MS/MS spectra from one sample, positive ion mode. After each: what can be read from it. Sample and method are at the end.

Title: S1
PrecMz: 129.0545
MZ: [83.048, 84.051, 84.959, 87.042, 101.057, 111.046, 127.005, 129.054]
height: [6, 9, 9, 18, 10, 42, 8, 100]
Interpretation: Likely formula C6H8O3 ([M+H]+, ion C6H9O3+). Observed at 52 s.

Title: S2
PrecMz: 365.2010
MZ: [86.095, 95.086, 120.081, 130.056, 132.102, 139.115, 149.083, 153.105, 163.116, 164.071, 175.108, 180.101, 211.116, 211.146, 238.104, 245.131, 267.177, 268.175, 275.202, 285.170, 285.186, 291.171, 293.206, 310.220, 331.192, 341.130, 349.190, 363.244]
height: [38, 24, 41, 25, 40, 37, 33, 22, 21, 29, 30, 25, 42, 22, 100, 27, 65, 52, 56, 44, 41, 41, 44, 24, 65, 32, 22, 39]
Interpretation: By mass alone: 132.102 C6H14NO2+, 120.081 C8H10N+, 95.086 C7H11+. Observed at 244 s.

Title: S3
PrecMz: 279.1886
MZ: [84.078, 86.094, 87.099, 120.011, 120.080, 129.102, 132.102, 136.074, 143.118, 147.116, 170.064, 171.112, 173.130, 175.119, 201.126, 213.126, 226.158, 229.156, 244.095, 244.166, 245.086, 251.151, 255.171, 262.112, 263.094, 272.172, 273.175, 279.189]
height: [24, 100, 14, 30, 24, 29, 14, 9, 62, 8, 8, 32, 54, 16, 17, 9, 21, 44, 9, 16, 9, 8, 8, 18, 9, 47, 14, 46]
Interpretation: By mass alone: 147.116 C11H15+, 120.080 C8H10N+. Observed at 145 s.

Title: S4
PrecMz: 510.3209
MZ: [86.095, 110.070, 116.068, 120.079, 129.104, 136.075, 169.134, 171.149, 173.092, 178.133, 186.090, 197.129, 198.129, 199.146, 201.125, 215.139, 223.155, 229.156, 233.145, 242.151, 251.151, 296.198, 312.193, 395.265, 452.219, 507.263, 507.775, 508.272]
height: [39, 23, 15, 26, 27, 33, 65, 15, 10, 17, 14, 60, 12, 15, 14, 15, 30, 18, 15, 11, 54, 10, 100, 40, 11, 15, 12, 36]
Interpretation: By mass alone: 171.149 C9H19N2O+, 136.075 C8H10NO+. Observed at 163 s.

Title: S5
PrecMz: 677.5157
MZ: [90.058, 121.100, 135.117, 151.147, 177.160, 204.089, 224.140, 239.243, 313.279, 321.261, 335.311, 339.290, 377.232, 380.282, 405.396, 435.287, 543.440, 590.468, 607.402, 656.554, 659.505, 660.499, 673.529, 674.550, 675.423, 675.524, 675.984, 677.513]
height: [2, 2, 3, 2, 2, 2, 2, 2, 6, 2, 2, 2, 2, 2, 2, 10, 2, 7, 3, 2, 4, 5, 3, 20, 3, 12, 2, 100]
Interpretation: Tentative composition C42H70NaO5+. This ion alone may not settle the call. Observed at 790 s.

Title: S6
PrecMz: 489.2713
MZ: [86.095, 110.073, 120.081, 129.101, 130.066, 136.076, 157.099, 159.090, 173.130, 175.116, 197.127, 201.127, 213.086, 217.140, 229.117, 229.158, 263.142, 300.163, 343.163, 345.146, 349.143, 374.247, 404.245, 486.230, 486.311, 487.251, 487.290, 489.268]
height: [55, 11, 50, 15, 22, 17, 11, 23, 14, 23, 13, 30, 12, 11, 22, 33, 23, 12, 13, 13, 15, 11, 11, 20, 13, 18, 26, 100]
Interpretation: Tentative composition C25H37N4O6+. This ion alone may not settle the call. Observed at 229 s.

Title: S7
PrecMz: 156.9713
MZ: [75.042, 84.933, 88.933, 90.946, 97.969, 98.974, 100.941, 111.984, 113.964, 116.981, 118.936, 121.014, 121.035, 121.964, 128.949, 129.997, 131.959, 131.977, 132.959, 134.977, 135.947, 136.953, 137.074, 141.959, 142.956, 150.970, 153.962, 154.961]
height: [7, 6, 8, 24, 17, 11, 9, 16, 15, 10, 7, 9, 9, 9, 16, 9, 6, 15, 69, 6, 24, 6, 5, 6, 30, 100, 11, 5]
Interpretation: Likely inorganic or metal-containing ion. Confidence 0.65. Observed at 902 s.

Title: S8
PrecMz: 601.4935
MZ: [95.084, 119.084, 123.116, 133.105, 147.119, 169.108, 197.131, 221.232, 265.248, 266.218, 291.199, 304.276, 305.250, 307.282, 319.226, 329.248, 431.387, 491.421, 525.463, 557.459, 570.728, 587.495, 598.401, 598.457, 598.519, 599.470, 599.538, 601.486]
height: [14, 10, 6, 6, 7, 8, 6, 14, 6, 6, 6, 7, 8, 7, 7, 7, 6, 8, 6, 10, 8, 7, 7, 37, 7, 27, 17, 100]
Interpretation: By mass alone: 169.108 C7H13N4O+, 123.116 C9H15+. Observed at 789 s.

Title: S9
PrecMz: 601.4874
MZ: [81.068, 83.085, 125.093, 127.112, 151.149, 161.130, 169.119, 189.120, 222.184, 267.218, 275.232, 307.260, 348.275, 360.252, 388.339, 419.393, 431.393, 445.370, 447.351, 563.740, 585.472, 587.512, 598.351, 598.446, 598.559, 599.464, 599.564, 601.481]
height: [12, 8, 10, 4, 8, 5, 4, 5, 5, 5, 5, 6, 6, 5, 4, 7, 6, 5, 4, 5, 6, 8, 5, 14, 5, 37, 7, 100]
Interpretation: By mass alone: 127.112 C8H15O+, 83.085 C6H11+. Observed at 790 s.

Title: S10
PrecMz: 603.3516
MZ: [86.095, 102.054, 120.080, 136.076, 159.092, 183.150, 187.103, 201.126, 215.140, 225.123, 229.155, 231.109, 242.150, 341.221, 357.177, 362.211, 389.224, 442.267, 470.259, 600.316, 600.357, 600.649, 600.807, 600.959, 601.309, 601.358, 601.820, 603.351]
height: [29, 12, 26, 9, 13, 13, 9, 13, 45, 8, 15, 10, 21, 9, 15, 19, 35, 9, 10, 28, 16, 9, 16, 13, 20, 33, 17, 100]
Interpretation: By mass alone: 159.092 C10H11N2+, 136.076 C8H10NO+, 120.080 C8H10N+, 102.054 C4H8NO2+. Observed at 217 s.

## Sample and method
Source: Mus musculus
Instrument: maXis
Preparation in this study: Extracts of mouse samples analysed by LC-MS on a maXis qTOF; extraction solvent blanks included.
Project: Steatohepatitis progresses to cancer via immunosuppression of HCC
Keywords: HCC, NAFLD, NASH
